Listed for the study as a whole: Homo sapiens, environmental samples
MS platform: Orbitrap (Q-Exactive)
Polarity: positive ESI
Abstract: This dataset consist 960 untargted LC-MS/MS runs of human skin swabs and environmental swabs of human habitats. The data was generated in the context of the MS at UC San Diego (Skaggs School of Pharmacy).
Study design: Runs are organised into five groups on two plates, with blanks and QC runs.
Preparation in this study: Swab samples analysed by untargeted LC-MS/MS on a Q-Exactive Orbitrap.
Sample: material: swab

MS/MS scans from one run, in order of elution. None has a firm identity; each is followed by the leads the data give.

{"Title": 1, "RtSeconds": 122, "ChargeState": "1+", "PrecursorMz": 267.1210, "mzs": [267.1203, 222.0707, 209.0784, 181.0834, 179.1044, 161.0567, 133.0872, 123.0418, 105.0711, 89.0602], "intensities": [100, 21, 33, 20, 13, 6, 4, 15, 3, 8], "ion": ["C12H20NaO5+ precursor", "", "C9H14NaO4+ (C3H6O lost)", "C8H14NaO3+ (C4H6O2 lost)", "C9H16NaO2+ (C3H4O3 lost)", "C8H10NaO2+ (C4H10O3 lost)", "C6H13O3+ (C6H7NaO2 lost)", "C5H8NaO2+ (C7H12O3 lost)", "C8H9+ (C4H11NaO5 lost)", "C4H9O2+ (C8H11NaO3 lost)"]}
-> Ion formula probably C12H20NaO5+. Confidence 0.65.

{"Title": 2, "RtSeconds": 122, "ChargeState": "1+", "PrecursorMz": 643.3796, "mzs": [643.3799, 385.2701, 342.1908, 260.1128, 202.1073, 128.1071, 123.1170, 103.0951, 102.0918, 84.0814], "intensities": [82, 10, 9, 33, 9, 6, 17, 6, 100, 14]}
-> By mass alone: 102.0918 C5H12NO+, 84.0814 C5H10N+. Ranked ion formulas (unconfirmed): C32H55N2O11+ (96% of fragment height). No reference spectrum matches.

{"Title": 3, "RtSeconds": 122, "ChargeState": "1+", "PrecursorMz": 388.2541, "mzs": [372.2301, 371.2272, 221.1417, 177.1122, 134.0910, 133.0861, 130.1228, 123.1169, 90.0646, 89.0603], "intensities": [8, 29, 5, 23, 6, 66, 17, 8, 4, 100], "ion": ["", "C16H35O9+ (NH3 lost)", "", "C8H17O4+ (*CCOCCOCCOCCO)", "", "C6H13O3+ (*CCOCCOCCO)", "", "", "", "C4H9O2+ (*CCOCCO)"]}
-> [M+NH4]+ of C16H34O9, probably Octaethylene glycol, OCCOCCOCCOCCOCCOCCOCCOCCO. Confidence 0.89.
Candidates for C16H34O9 [M+NH4]+, with the chance of each: Octaethylene glycol, OCCOCCOCCOCCOCCOCCOCCOCCO (0.89) | something else (0.11)

{"Title": 4, "RtSeconds": 123, "ChargeState": "1+", "PrecursorMz": 360.2377, "mzs": [360.2379, 260.1490, 159.0652, 146.1175, 123.1170, 103.0950, 102.0917, 99.0445, 84.0814, 81.0704], "intensities": [100, 9, 30, 40, 18, 5, 79, 6, 5, 5], "ion": ["C18H34NO6+ precursor", "C12H22NO5+ (C6H12O lost)", "C7H11O4+", "C7H16NO2+", "", "", "C5H12NO+", "C5H7O2+", "C5H10N+", "C6H9+"]}
-> Likely formula C18H33NO6 ([M+H]+, ion C18H34NO6+). A better scan would help confirm this. Confidence 0.91.

{"Title": 5, "RtSeconds": 123, "ChargeState": "1+", "PrecursorMz": 334.2217, "mzs": [334.2221, 192.2314, 135.0605, 133.0509, 124.1212, 123.1170, 115.0406, 102.0928, 83.0861, 81.0715], "intensities": [61, 5, 4, 9, 6, 100, 22, 37, 68, 7], "ion": ["C16H32NO6+ precursor", "", "", "", "", "", "", "", "C6H11+", ""]}
-> Ion formula probably C16H32NO6+. Another ion of the same compound would help confirm this. Confidence 0.64.

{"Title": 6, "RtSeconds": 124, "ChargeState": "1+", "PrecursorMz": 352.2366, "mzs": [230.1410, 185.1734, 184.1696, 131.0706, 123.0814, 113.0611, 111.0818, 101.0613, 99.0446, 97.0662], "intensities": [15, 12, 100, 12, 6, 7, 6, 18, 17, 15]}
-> By mass alone: 131.0706 C6H11O3+, 123.0814 C8H11O+, 99.0446 C5H7O2+. Formula: undetermined. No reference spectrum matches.

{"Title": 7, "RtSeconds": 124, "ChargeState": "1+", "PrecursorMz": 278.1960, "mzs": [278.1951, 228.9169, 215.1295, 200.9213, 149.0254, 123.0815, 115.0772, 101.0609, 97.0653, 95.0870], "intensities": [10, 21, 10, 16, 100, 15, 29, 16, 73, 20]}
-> Formula: undetermined. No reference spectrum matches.

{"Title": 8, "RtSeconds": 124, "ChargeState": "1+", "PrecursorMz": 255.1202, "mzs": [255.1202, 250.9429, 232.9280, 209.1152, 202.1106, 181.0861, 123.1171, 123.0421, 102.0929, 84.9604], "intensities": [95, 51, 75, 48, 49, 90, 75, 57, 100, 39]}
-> Losses from the precursor: CH2O2 to 209.1152. Formula: undetermined. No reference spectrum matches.
